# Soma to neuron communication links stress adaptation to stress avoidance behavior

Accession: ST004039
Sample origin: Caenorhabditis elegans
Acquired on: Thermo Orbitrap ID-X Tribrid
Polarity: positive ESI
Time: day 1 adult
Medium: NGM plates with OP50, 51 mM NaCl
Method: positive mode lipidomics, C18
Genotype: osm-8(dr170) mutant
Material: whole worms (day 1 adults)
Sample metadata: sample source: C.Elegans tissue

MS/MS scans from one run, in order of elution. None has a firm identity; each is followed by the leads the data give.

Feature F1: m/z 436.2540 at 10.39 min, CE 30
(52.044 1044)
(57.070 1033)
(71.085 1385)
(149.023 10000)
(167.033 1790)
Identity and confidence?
By mass alone: 71.085 C5H11+, 57.070 C4H9+. No confident formula. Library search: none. The spectrum may be mixed.

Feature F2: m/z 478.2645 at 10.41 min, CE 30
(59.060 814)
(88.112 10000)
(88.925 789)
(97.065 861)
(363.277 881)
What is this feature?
By mass alone: 97.065 C6H9O+, 88.112 C5H14N+, 59.060 C2H7N2+. No confident formula. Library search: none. The spectrum may be mixed.

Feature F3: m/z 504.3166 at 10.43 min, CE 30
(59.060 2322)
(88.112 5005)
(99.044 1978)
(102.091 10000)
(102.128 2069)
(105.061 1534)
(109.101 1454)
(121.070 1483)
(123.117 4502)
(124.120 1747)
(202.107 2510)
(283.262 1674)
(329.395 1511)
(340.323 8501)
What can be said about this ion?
By mass alone: 123.117 C9H15+, 109.101 C8H13+, 102.128 C6H16N+, 102.091 C5H12NO+, 99.044 C5H7O2+, 88.112 C5H14N+, 59.060 C2H7N2+. No confident formula. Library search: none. The spectrum may be mixed.

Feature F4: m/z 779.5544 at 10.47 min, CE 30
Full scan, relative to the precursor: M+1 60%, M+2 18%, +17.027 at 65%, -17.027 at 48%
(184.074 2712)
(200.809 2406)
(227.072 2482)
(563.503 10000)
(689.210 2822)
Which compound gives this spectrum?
A weak lead: PS 34:1, C40H76NO10P, [M+NH4]+.
Peak assignments: 563.503: C36H67O4+

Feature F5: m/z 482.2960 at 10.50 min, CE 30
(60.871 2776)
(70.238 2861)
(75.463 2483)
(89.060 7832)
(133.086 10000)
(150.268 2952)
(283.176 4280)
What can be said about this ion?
Ion formula C22H44NO10+; adduct and structure open. The spectrum may be mixed.
Peak assignments: 133.086: C6H13O3+ | 89.060: C4H9O2+

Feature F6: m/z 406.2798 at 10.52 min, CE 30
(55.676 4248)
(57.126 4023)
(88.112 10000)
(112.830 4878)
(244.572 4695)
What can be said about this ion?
Best ion formula, uncertain: C20H40NO7+. A better scan would help confirm this. Some main peaks are unassigned, so the spectrum may be mixed. The spectrum may be mixed.

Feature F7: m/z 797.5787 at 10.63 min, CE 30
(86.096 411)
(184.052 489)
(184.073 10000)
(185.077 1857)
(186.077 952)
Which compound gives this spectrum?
Probably PC 36:5, C44H78NO8P, as [M+NH4]+. The spectrum may be mixed.
Peak assignments: 184.073: C5H15NO4P+ | 86.096: C5H12N+

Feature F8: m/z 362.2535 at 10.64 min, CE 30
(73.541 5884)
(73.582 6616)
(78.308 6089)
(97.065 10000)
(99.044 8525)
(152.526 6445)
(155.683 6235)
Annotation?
Best ion formula, uncertain: C18H36NO6+. Some main peaks are unassigned, so the spectrum may be mixed. The spectrum may be mixed.
